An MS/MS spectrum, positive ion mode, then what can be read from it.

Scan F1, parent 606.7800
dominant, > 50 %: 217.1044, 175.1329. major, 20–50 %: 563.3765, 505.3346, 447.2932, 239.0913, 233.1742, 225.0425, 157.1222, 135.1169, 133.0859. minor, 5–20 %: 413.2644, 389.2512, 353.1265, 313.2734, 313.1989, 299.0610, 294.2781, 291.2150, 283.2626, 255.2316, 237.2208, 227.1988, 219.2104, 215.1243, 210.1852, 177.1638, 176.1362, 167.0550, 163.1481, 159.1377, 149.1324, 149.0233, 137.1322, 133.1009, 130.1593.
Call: By mass alone: 135.1169 C10H15+, 130.1593 C8H20N+. RT = 3426 s

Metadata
Organism or sample type: Theonella swinhoei
MS platform: Q Exactive
Study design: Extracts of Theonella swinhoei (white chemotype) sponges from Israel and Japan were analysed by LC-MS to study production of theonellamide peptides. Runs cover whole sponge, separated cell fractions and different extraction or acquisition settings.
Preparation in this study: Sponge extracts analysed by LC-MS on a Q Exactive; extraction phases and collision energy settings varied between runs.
Dataset: Theonella swinhoei (white chemotype)
Accession: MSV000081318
